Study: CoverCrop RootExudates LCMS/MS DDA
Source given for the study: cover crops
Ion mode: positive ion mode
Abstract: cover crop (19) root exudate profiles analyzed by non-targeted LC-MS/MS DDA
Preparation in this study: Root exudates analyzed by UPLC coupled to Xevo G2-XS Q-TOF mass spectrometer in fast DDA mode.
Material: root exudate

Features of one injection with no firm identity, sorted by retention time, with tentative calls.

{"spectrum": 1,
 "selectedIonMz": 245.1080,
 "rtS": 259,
 "peaks": [[55.055, 27, "C4H7+"], [79.055, 50, "C6H7+"], [81.073, 17], [83.085, 45, "C6H11+"], [91.055, 30, "C7H7+"], [93.071, 21, "C7H9+"], [95.088, 14], [97.102, 100, "C7H13+"], [107.081, 19, "C3H11N2O2+"], [107.087, 15], [121.086, 25], [125.098, 32], [135.081, 12], [135.104, 15], [160.113, 25], [186.123, 14, "C8H16N3O2+ (loss of CHNS)"], [187.125, 15], [190.161, 14]]}
Annotation: Ion formula probably C9H17N4O2S+. This scan alone may not settle the call.
Structure candidates for C9H16N4O2S [M+H]+, most likely first: 8-(5-sulfanylidene-2H-tetrazol-1-yl)octanoic acid, O=C(O)CCCCCCCn1[nH]nnc1=S 24%; not listed 76%

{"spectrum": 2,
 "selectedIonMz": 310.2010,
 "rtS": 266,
 "peaks": [[112.112, 52, "C7H14N+"], [121.095, 8], [123.081, 100, "C8H11O+"], [123.088, 26], [124.086, 9], [134.102, 6], [135.078, 7], [135.086, 6], [145.105, 6], [150.097, 6], [179.123, 9], [193.123, 13, "C12H17O2+"], [237.127, 6], [253.141, 7], [292.227, 16], [293.167, 7], [293.180, 10], [293.226, 9]]}
Annotation: Ion formula probably C17H28NO4+.

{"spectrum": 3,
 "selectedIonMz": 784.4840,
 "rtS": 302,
 "peaks": [[89.059, 30, "C4H9O2+"], [131.067, 6], [133.086, 100, "C6H13O3+"], [134.096, 3], [175.095, 4, "C8H15O4+"], [177.112, 45, "C8H17O4+"], [221.140, 18, "C10H21O5+"], [222.143, 4], [265.157, 5, "C19H21O+"], [265.168, 8], [309.198, 11], [353.222, 10], [397.245, 6, "C18H37O9+"], [441.269, 5], [723.439, 3], [767.463, 95, "C34H71O18+ (loss of NH3)"], [768.470, 36], [784.490, 92, "C34H74NO18+ (precursor)"]]}
Annotation: Ion C34H74NO18+, likely [M+NH4]+ of C34H70O18; structure open. Class: Organooxygen compounds.
Structure candidates for C34H70O18 [M+NH4]+, most likely first: HO-PEG17-OH, OCCOCCOCCOCCOCCOCCOCCOCCOCCOCCOCCOCCOCCOCCOCCOCCOCCO 30%; not listed 70%

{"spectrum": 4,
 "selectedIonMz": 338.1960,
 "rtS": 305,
 "peaks": [[83.089, 4], [97.065, 4], [109.066, 5, "C7H9O+"], [112.112, 100, "C7H14N+"], [112.120, 22], [121.103, 9], [123.081, 18, "C8H11O+"], [137.100, 4], [163.114, 4], [169.086, 22, "C9H13O3+"], [195.096, 4], [227.130, 15], [251.163, 10, "C15H23O3+ (loss of C3H5NO2)"], [257.142, 5], [281.135, 4], [293.177, 6, "C17H25O4+ (loss of CH3NO)"], [321.164, 4], [338.197, 5, "C18H28NO5+ (precursor)"]]}
Annotation: Ion formula probably C18H28NO5+. The call may need more than this one scan.

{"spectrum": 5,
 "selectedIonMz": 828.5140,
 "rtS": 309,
 "peaks": [[87.045, 3, "C4H7O2+"], [89.060, 16, "C4H9O2+"], [131.073, 2], [133.085, 35, "C6H13O3+"], [133.093, 15], [175.098, 7], [177.113, 24, "C8H17O4+"], [219.123, 3, "C10H19O5+"], [221.141, 12], [265.166, 9, "C12H25O6+"], [309.187, 4, "C21H25O2+"], [309.197, 3], [353.218, 6, "C16H33O8+"], [397.242, 2], [441.267, 3], [811.490, 66, "C36H75O19+ (loss of NH3)"], [812.495, 30], [828.518, 100, "C36H78NO19+ (precursor)"]]}
Annotation: [M+NH4]+ of C36H74O19; best candidate, uncertain: OCCOCCOCCOCCOCCOCCOCCOCCOCCOCCOCCOCCOCCOCCOCCOCCOCCOCCO.
Structure candidates for C36H74O19 [M+NH4]+, most likely first: OCCOCCOCCOCCOCCOCCOCCOCCOCCOCCOCCOCCOCCOCCOCCOCCOCCOCCO 51%; not listed 49%

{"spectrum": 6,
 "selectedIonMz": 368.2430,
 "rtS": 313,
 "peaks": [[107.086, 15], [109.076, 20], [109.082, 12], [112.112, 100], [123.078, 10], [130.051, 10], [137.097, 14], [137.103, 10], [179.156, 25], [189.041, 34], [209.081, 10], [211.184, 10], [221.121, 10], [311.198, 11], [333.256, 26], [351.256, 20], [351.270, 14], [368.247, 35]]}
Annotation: Ion formula probably C20H34NO5+.

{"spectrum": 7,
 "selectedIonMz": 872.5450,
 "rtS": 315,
 "peaks": [[89.060, 7, "C4H9O2+"], [133.086, 27, "C6H13O3+"], [134.089, 2], [175.091, 2], [177.108, 7], [177.116, 11], [219.124, 2, "C10H19O5+"], [221.140, 5], [265.167, 5], [309.194, 3], [353.223, 3], [485.294, 2], [529.324, 2], [661.400, 2], [854.390, 2], [855.518, 51, "C38H79O20+ (loss of NH3)"], [856.520, 22], [872.544, 100, "C38H82NO20+ (precursor)"]]}
Annotation: Ion formula probably C38H82NO20+.

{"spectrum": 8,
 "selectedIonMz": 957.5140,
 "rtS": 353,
 "peaks": [[305.086, 3], [309.118, 4], [419.332, 20, "C30H43O+"], [420.336, 3], [421.349, 14], [437.342, 100, "C30H45O2+"], [438.345, 24], [455.353, 55, "C30H47O3+"], [456.358, 16], [595.361, 6, "C36H51O7+"], [601.412, 5], [613.376, 38], [614.378, 15], [631.385, 50], [632.387, 19], [649.401, 5], [811.448, 7, "C42H67O15+"], [957.527, 8]]}
Annotation: Ion C48H77O19+, likely [M+H]+ of C48H76O19; structure open.

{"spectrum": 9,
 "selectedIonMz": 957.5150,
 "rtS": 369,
 "peaks": [[437.341, 13, "C30H45O2+"], [438.344, 3], [455.352, 100, "C30H47O3+"], [456.355, 29], [473.362, 56, "C30H49O4+"], [474.366, 15], [613.373, 12, "C36H53O8+"], [614.378, 4], [619.419, 4], [631.384, 23], [632.386, 8], [649.393, 20, "C36H57O10+"], [650.397, 8], [811.447, 7, "C42H67O15+"]]}
Annotation: Ion C48H77O19+, likely [M+H]+ of C48H76O19; structure open. This scan alone may not settle the call.

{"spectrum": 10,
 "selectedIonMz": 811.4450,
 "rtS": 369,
 "peaks": [[437.341, 11, "C30H45O2+"], [437.356, 3], [438.348, 5], [455.352, 100, "C30H47O3+"], [456.356, 27], [473.363, 31, "C30H49O4+"], [474.366, 8], [613.370, 5, "C36H53O8+"], [631.385, 9, "C36H55O9+"], [811.453, 4, "C42H67O15+ (precursor)"]]}
Annotation: Ion C42H67O15+, likely [M+H]+ of C42H66O15; structure open.

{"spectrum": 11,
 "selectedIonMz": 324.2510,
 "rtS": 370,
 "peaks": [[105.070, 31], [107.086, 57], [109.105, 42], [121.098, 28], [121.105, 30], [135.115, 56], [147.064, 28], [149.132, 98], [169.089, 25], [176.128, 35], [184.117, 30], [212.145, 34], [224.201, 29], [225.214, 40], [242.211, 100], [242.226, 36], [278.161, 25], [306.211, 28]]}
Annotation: Ion formula probably C19H34NO3+. This scan alone may not settle the call. Much of the strong signal is not assigned to this ion.

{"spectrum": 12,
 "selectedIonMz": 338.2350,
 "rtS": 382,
 "peaks": [[91.052, 4], [93.076, 8], [105.077, 4], [109.063, 6], [109.103, 8], [112.113, 100, "C7H14N+"], [121.102, 6, "C9H13+"], [123.079, 6], [145.107, 4], [155.076, 4], [175.089, 5], [194.165, 5], [210.129, 6], [239.160, 4], [267.158, 5, "C15H23O4+ (loss of C4H9N)"], [275.160, 5], [303.249, 6], [338.232, 6, "C19H32NO4+ (precursor)"]]}
Annotation: Ion C19H32NO4+, likely [M+H]+ of C19H31NO4; structure open.
Structure candidates for C19H31NO4 [M+H]+, most likely first: COc1ccccc1OCCOCCCOCCN1CCCCC1 (in silico) 11%; not listed 89%

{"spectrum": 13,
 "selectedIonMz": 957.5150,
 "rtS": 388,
 "peaks": [[379.304, 4], [407.332, 8, "C29H43O+"], [419.330, 22, "C30H43O+"], [420.333, 6], [437.341, 100, "C30H45O2+"], [438.345, 24], [455.351, 66, "C30H47O3+"], [456.356, 16], [473.362, 16, "C30H49O4+"], [595.364, 10], [613.373, 13], [614.377, 4], [631.384, 11], [632.394, 4], [649.395, 5], [811.445, 13, "C42H67O15+"], [812.451, 7], [957.518, 5]]}
Annotation: Ion C48H77O19+, likely [M+H]+ of C48H76O19; structure open.

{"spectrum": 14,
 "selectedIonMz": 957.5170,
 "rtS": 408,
 "peaks": [[109.105, 11], [147.065, 11, "C6H11O4+"], [205.163, 10], [221.152, 12, "C14H21O2+"], [231.178, 12], [249.179, 9], [257.189, 10, "C18H25O+"], [419.334, 15], [437.342, 85, "C30H45O2+"], [438.345, 29], [455.352, 100, "C30H47O3+"], [456.357, 29], [473.367, 27, "C30H49O4+"], [595.368, 14], [613.375, 28], [631.383, 10, "C36H55O9+"], [811.450, 39, "C42H67O15+"], [812.441, 8]]}
Annotation: Ion C48H77O19+, likely [M+H]+ of C48H76O19; structure open.

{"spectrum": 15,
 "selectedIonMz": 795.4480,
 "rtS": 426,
 "peaks": [[141.019, 4, "C6H5O4+"], [421.347, 39, "C30H45O+"], [422.350, 12], [439.358, 100, "C30H47O2+"], [440.361, 22], [597.379, 16], [598.384, 6], [615.389, 5, "C36H55O8+"], [795.438, 10]]}
Annotation: Likely CC1(C)CC(=O)C2(C)CCC3(C)C(=CCC4C5(C)CCC(OC6OC(C(=O)O)C(O)C(O)C6OC6OC(CO)C(O)C(O)C6O)C(C)(CO)C5CCC43C)C2C1 or a close isomer (C42H66O14, [M+H]+).

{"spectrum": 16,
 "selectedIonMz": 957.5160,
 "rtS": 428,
 "peaks": [[437.345, 28], [438.348, 5], [455.352, 100, "C30H47O3+"], [456.357, 20], [473.362, 7, "C30H49O4+"], [613.374, 23], [614.377, 4], [631.380, 5, "C36H55O9+"], [631.404, 3], [649.403, 4, "C29H61O15+"], [811.452, 6, "C42H67O15+"], [812.459, 3]]}
Annotation: Ion C48H77O19+, likely [M+H]+ of C48H76O19; structure open.

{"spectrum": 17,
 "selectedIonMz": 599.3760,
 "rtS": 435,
 "peaks": [[109.103, 35], [135.119, 31], [149.134, 37], [161.132, 33, "C12H17+"], [163.151, 32], [175.152, 52, "C10H23S+"], [177.164, 37, "C13H21+"], [189.164, 42, "C14H21+"], [201.163, 32, "C15H21+"], [203.183, 55, "C12H27S+"], [215.181, 63], [217.195, 48, "C16H25+"], [229.198, 41, "C14H29S+"], [247.206, 30, "C17H27O+"], [405.352, 83], [423.365, 100], [581.382, 57], [582.391, 39]]}
Annotation: Ion formula probably C36H55O5S+.

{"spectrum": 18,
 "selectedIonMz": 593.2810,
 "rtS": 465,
 "peaks": [[120.082, 9, "C8H10N+"], [146.061, 86, "C9H8NO+"], [175.088, 8, "C10H11N2O+"], [182.083, 7], [182.155, 10, "C11H20NO+"], [203.085, 100], [204.077, 9, "C10H10N3O2+"], [210.152, 46], [271.125, 6], [282.113, 14], [282.124, 7], [293.128, 12], [355.201, 10], [366.239, 7], [487.775, 8], [575.359, 13], [576.316, 8], [576.348, 11]]}
Annotation: Ion formula probably C32H41N4O5S+.

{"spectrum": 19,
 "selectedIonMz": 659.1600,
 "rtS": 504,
 "peaks": [[149.025, 5], [207.067, 26], [229.047, 100, "C11H10NaO4+"], [230.054, 6], [265.108, 54, "C14H17O5+"], [266.110, 5], [435.111, 5], [471.166, 18], [472.173, 4]]}
Annotation: Ion formula probably C29H32NaO16+. This scan alone may not settle the call.

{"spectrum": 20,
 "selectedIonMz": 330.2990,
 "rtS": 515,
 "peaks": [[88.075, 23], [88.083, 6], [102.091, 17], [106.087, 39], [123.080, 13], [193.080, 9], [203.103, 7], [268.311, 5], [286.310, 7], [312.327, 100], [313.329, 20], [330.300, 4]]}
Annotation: Ion formula probably C19H40NO3+.

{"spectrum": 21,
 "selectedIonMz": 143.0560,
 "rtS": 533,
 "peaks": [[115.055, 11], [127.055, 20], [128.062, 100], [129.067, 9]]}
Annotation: Ion formula probably C4H7N4O2+. Much of the strong signal is not assigned to this ion.

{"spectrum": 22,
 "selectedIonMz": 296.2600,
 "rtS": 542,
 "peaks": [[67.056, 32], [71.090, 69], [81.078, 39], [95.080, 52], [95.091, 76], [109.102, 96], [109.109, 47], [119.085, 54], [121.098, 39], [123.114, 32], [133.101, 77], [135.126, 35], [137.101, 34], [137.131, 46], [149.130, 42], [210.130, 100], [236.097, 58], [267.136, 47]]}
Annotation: Ion formula probably C18H34NO2+.

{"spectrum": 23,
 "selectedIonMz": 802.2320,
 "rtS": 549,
 "peaks": [[149.022, 8, "C8H5O3+"], [149.031, 8], [207.067, 100, "C11H11O4+"], [208.066, 5], [355.082, 6, "C19H15O7+"], [413.125, 68], [414.127, 15], [561.141, 5], [562.149, 4, "C33H24NO8+"], [619.183, 33, "C33H31O12+"], [620.188, 17, "C36H30NO9+"], [767.208, 20], [768.203, 12]]}
Annotation: Ion C41H40NO16+, likely [M+NH4]+ of C41H36O16; structure open. Class: Carboxylic acids and derivatives.

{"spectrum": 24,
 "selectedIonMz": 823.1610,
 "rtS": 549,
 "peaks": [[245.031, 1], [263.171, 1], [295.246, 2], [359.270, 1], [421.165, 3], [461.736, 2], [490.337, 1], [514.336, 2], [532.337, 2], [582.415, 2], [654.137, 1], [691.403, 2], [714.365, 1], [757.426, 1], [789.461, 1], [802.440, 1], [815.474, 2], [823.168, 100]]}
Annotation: Ion formula probably C41H36KO16+. Another ion of the same compound would help confirm this.

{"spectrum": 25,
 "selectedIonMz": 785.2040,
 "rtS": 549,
 "peaks": [[149.024, 12, "C8H5O3+"], [149.032, 4], [207.066, 100, "C11H11O4+"], [208.071, 13], [355.085, 13], [413.123, 73, "C22H21O8+"], [414.128, 12], [561.151, 4], [619.180, 23], [620.182, 13], [767.198, 6, "C41H35O15+ (loss of H2O)"], [768.183, 3], [768.224, 4], [777.359, 3]]}
Annotation: Ion formula probably C41H37O16+. Another ion of the same compound would help confirm this.
